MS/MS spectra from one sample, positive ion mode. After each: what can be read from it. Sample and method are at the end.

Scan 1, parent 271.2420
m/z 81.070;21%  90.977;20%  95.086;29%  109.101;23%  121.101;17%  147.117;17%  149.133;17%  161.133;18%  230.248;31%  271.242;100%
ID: Ion formula C20H31+; adduct and structure open. Confidence 1.00. Observed at 5.5 min.
Fragment ions: m/z 81.070 C6H9+; m/z 95.086 C7H11+; m/z 109.101 C8H13+; m/z 121.101 C9H13+; m/z 147.117 C11H15+; m/z 149.133 C11H17+; m/z 161.133 C12H17+; m/z 271.242 precursor

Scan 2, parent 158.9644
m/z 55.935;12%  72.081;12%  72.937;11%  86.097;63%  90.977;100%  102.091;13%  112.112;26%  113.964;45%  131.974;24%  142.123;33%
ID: Reads as inorganic or metal-containing ion. Confidence 0.80. Observed at 5.6 min.

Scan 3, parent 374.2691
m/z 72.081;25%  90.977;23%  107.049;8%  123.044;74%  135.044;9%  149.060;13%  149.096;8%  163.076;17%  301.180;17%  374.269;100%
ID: C23H36NO3+; most likely C23H35NO3 as [M+H]+. No structure assigned. Confidence 0.85. Observed at 5.4 min.
Fragment ions: m/z 72.081 C4H10N+; m/z 107.049 C7H7O+; m/z 123.044 C7H7O2+; m/z 135.044 C8H7O2+; m/z 149.060 C9H9O2+; m/z 149.096 C10H13O+; m/z 163.076 C10H11O2+; m/z 301.180 C19H25O3+ (loss of C4H11N); m/z 374.269 precursor

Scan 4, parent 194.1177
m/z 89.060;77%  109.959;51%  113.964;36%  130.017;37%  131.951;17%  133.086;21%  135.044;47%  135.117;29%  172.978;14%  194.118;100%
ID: Best ion formula, uncertain: C11H16NO2+. Observed at 5.6 min.

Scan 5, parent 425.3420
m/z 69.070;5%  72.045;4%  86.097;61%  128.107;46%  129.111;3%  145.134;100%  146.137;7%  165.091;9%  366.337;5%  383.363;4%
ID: Low-mass fragments fit 145.134 C7H17N2O+, 128.107 C7H14NO+, 86.097 C5H12N+. Commonly read as 86.097 (leucine or isoleucine immonium), though other structures fit. Observed at 5.5 min.

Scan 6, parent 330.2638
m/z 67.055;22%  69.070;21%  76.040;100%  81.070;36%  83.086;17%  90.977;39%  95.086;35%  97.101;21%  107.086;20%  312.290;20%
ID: [M+H]+ of C18H35NO4; a weak lead is 3-hydroxyhexadecanoyl glycine, CCCCCCCCCCCCCC(O)CC(=O)NCC(=O)O or something close to it. Class: Carboxylic acids and derivatives. Confidence 0.67. Observed at 5.6 min.
Candidates for C18H35NO4 [M+H]+, with the chance of each: 0.67 3-hydroxyhexadecanoyl glycine, CCCCCCCCCCCCCC(O)CC(=O)NCC(=O)O; 0.33 not listed
Fragment ions: m/z 67.055 C5H7+; m/z 69.070 C5H9+; m/z 76.040 C2H6NO2+; m/z 81.070 C6H9+; m/z 83.086 C6H11+; m/z 95.086 C7H11+; m/z 97.101 C7H13+; m/z 107.086 C8H11+

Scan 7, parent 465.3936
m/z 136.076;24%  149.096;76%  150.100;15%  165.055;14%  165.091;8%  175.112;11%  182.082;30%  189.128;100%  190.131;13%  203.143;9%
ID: C29H53O4+; most likely C29H52O4 as [M+H]+. No structure assigned. Confidence 0.74. Observed at 5.5 min.
Fragment ions: m/z 149.096 C10H13O+; m/z 165.055 C9H9O3+; m/z 165.091 C10H13O2+; m/z 175.112 C12H15O+; m/z 189.128 C13H17O+; m/z 203.143 C14H19O+

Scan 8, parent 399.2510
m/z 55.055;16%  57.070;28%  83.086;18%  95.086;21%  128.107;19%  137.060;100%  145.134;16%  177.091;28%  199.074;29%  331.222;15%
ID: Best ion formula, uncertain: C23H36NaO4+. Confidence 0.84. Observed at 5.7 min.
Fragment ions: m/z 55.055 C4H7+; m/z 57.070 C4H9+; m/z 83.086 C6H11+; m/z 95.086 C7H11+; m/z 137.060 C8H9O2+; m/z 177.091 C11H13O2+; m/z 199.074 C11H12NaO2+

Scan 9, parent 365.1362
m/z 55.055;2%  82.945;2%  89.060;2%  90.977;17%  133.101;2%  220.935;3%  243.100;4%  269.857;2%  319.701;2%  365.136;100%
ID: Best ion formula, uncertain: C20H22NaO5+. A better scan would help confirm this. Observed at 5.6 min.

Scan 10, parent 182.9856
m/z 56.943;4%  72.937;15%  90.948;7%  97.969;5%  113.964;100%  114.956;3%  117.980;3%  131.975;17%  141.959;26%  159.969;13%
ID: Reads as inorganic or metal-containing ion. Confidence 0.80. Observed at 5.6 min.

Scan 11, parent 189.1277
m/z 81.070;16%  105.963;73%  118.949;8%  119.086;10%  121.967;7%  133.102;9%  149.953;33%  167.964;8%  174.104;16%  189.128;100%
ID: Best ion formula, uncertain: C13H17O+. Possibly formed in the source. Observed at 5.3 min.

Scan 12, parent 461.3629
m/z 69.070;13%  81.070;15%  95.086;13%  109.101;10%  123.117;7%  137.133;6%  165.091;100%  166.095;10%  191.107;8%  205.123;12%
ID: C29H49O4+; most likely C29H48O4 as [M+H]+. No structure assigned. Class: Prenol lipids. Confidence 0.73. Observed at 5.5 min.
Candidates for C29H48O4 [M+H]+, with the chance of each: 0.29 13'-carboxy-alpha-tocopherol, Cc1c(C)c2c(c(C)c1O)CCC(C)(CCCC(C)CCCC(C)CCCC(C)C(=O)O)O2; 0.71 not listed
Fragment ions: m/z 69.070 C5H9+; m/z 81.070 C6H9+; m/z 95.086 C7H11+; m/z 109.101 C8H13+; m/z 123.117 C9H15+; m/z 137.133 C10H17+; m/z 165.091 C10H13O2+; m/z 191.107 C12H15O2+; m/z 205.123 C13H17O2+

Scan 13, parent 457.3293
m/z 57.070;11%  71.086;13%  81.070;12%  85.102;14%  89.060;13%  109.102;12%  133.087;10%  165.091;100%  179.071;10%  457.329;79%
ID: Best ion formula, uncertain: C27H46NaO4+. Confidence 0.71. Observed at 5.7 min.
Candidates for C27H46O4 [M+Na]+, with the chance of each: 0.14 Cc1c(C)c2c(c(C)c1O)CCC(C)(CCCC(C)CCCC(C)(O)CCC(C)O)O2 (in silico); 0.07 Cc1cc(O)cc2c1OC(C)(CCCC(C)CCCC(C)CCCC(CO)CO)CC2; 0.79 not listed
Fragment ions: m/z 57.070 C4H9+; m/z 71.086 C5H11+; m/z 81.070 C6H9+; m/z 85.102 C6H13+; m/z 109.102 C8H13+; m/z 165.091 C10H13O2+; m/z 179.071 C10H11O3+; m/z 457.329 precursor

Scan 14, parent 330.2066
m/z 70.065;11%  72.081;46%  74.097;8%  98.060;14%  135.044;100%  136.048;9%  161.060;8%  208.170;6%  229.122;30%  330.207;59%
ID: Tentatively Piperamide-C9:1, O=C(CCCCCCC=Cc1ccc2c(c1)OCO2)N1CCCC1 (C20H27NO3, [M+H]+). Class: Benzodioxoles. Confidence 0.66. Observed at 5.3 min.
Candidates for C20H27NO3 [M+H]+, with the chance of each: 0.66 Piperamide-C9:1, O=C(CCCCCCC=Cc1ccc2c(c1)OCO2)N1CCCC1; 0.34 not listed
Fragment ions: m/z 70.065 C4H8N+; m/z 72.081 C4H10N+; m/z 74.097 C4H12N+; m/z 98.060 C5H8NO+; m/z 135.044 C8H7O2+; m/z 161.060 C10H9O2+; m/z 208.170 C13H22NO+; m/z 229.122 C15H17O2+; m/z 330.207 precursor

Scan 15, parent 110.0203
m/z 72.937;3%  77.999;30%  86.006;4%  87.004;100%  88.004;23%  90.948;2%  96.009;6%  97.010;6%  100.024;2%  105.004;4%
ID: Likely magnesium adduct ion: MgC2H4N3O+. Confidence 0.91. Observed at 5.3 min.

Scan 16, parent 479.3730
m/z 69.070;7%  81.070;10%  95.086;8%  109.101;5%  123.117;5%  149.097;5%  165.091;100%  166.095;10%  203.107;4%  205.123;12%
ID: [M+H]+ of C29H50O5; a weak lead is Cc1c(C)c2c(c(C)c1O)CCC(C)(CCCC(C)CCCC(C)(O)CCC(O)C(C)(C)O)O2 or something close to it. Class: Prenol lipids. Confidence 0.51. Observed at 5.6 min.
Candidates for C29H50O5 [M+H]+, with the chance of each: 0.12 Cc1c(C)c2c(c(C)c1O)CCC(C)(CCCC(C)CCCC(C)(O)CCC(O)C(C)(C)O)O2; 0.06 CCC(O)C(O)CCC(C)(O)CCCC(C)CCCC1(C)CCc2c(C)c(O)c(C)c(C)c2O1; 0.04 Cc1c(C)c2c(c(C)c1O)CCC(C)(CCCC(CO)CCCC(CO)CCCC(C)CO)O2; 0.78 not listed
Fragment ions: m/z 69.070 C5H9+; m/z 81.070 C6H9+; m/z 95.086 C7H11+; m/z 109.101 C8H13+; m/z 123.117 C9H15+; m/z 149.097 C10H13O+; m/z 165.091 C10H13O2+; m/z 203.107 C13H15O2+; m/z 205.123 C13H17O2+

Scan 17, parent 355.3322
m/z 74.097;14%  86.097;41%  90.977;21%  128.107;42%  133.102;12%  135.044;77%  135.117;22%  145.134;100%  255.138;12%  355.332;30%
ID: C21H43N2O2+; most likely C21H42N2O2 as [M+H]+. No structure assigned. Confidence 0.88. Observed at 5.7 min.
Candidates for C21H42N2O2 [M+H]+, with the chance of each: 0.15 CCCCCCCCCCCCCC(=O)NCCCCCNC(C)=O (in silico); 0.85 not listed
Fragment ions: m/z 74.097 C4H12N+; m/z 86.097 C5H12N+; m/z 128.107 C7H14NO+; m/z 133.102 C10H13+; m/z 135.117 C10H15+; m/z 145.134 C7H17N2O+; m/z 355.332 precursor

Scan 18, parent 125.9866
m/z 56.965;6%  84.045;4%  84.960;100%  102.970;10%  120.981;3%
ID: Likely calcium adduct ion: CaC3H4NO2+. Confidence 0.65. Observed at 5.5 min.

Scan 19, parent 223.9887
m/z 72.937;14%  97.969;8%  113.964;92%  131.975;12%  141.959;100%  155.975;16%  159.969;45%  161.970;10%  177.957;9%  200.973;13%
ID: Reads as inorganic or metal-containing ion. Confidence 0.80. Observed at 5.5 min.

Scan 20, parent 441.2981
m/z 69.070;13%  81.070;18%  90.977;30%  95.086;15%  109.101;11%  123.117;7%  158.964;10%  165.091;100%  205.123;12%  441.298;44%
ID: Best ion formula, uncertain: C26H42NaO4+. Confidence 0.51. Observed at 5.5 min.
Candidates for C26H42O4 [M+Na]+, with the chance of each: 0.29 11'-Carboxy-alpha-chromanol, Cc1c(C)c2c(c(C)c1O)CCC(C)(CCCC(C)CCCC(C)CCC(=O)O)O2; 0.11 Cc1c(C)c2c(c(C)c1OCOCO)CCC(C)(C=CCC(C)CCCC(C)C)O2; 0.60 not listed
Fragment ions: m/z 69.070 C5H9+; m/z 81.070 C6H9+; m/z 95.086 C7H11+; m/z 109.101 C8H13+; m/z 123.117 C9H15+; m/z 165.091 C10H13O2+; m/z 205.123 C13H17O2+; m/z 441.298 precursor

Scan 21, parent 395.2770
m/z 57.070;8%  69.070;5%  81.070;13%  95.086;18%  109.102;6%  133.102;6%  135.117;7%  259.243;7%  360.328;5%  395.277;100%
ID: Best ion formula, uncertain: C21H40NaO5+. Another ion of the same compound would help confirm this. Confidence 0.68. Observed at 5.6 min.
Fragment ions: m/z 57.070 C4H9+; m/z 69.070 C5H9+; m/z 81.070 C6H9+; m/z 95.086 C7H11+; m/z 109.102 C8H13+; m/z 133.102 C10H13+; m/z 135.117 C10H15+; m/z 259.243 C19H31+; m/z 395.277 precursor

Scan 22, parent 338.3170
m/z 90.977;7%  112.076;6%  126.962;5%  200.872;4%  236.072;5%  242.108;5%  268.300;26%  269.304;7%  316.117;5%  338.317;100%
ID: Formula candidates: C20H40N3O+ 0.15. Low-mass fragments fit 112.076 C6H10NO+. Observed at 5.6 min.

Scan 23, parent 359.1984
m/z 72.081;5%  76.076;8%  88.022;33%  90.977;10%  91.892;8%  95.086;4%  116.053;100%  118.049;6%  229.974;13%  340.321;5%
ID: Low-mass fragments fit 76.076 C3H10NO+, 72.081 C4H10N+. Observed at 5.4 min.

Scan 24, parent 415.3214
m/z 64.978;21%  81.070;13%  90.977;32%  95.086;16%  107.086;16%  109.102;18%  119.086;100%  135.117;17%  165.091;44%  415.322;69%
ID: C27H43O3+; most likely C27H42O3 as [M+H]+. No structure assigned. Confidence 0.82. Observed at 5.4 min.
Candidates for C27H42O3 [M+H]+, with the chance of each: 0.06 CC1(C)CCC2(C(=O)O)CCC3C(=CCC4C5(C)CCC(O)CC5CCC34C)C2C1; 0.05 COC(=O)C12CCCC(C)C1C1=CCC3C4(C)CCC(O)CC4CCC3(C)C1CC2; 0.05 C=CCOC(=O)CCC(C)C1CCC2C3CC=C4CC(O)CCC4(C)C3CCC12C; 0.84 not listed
Fragment ions: m/z 81.070 C6H9+; m/z 95.086 C7H11+; m/z 107.086 C8H11+; m/z 109.102 C8H13+; m/z 119.086 C9H11+; m/z 135.117 C10H15+; m/z 165.091 C10H13O2+; m/z 415.322 precursor

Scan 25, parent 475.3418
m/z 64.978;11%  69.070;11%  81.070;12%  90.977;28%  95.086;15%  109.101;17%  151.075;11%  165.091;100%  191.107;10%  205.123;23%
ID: Best ion formula, uncertain: C29H47O5+. Confidence 0.80. Observed at 5.4 min.
Fragment ions: m/z 69.070 C5H9+; m/z 81.070 C6H9+; m/z 95.086 C7H11+; m/z 109.101 C8H13+; m/z 151.075 C9H11O2+; m/z 165.091 C10H13O2+; m/z 191.107 C12H15O2+; m/z 205.123 C13H17O2+

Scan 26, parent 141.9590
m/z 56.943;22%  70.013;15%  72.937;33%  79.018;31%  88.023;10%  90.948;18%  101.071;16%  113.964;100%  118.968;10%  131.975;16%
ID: Reads as inorganic or metal-containing ion. Confidence 0.80. Observed at 5.7 min.

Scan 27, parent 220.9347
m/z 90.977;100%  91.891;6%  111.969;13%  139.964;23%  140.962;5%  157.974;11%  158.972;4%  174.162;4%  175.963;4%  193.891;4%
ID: Reads as inorganic or metal-containing ion. Confidence 0.80. Observed at 5.7 min.

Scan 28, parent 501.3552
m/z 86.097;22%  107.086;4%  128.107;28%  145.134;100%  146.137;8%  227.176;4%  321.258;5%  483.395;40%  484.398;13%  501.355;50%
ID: Low-mass fragments fit 145.134 C7H17N2O+, 128.107 C7H14NO+, 86.097 C5H12N+. Commonly read as 86.097 (leucine or isoleucine immonium), though other structures fit. Observed at 5.6 min.

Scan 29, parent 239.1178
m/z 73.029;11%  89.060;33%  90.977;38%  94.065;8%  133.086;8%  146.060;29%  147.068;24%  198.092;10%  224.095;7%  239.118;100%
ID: Best ion formula, uncertain: C15H15N2O+. This spectrum alone may not be enough to confirm it. Observed at 5.6 min.

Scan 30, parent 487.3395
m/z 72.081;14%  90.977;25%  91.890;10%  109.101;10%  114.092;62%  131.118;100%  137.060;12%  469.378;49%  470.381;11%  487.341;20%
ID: Low-mass fragments fit 137.060 C8H9O2+, 131.118 C6H15N2O+, 114.092 C6H12NO+, 109.101 C8H13+, 72.081 C4H10N+. Observed at 5.4 min.

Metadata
Organism: Homo sapiens
Mass spectrometer: Q Exactive
Study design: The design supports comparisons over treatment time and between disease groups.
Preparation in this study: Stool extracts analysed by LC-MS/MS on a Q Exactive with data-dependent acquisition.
Clinical group: Crohn's disease
Time: week 14
Material: feces
Project: Untargeted Metabolomics Samples UCSD
Keywords: untargeted metabolomics, LCMS
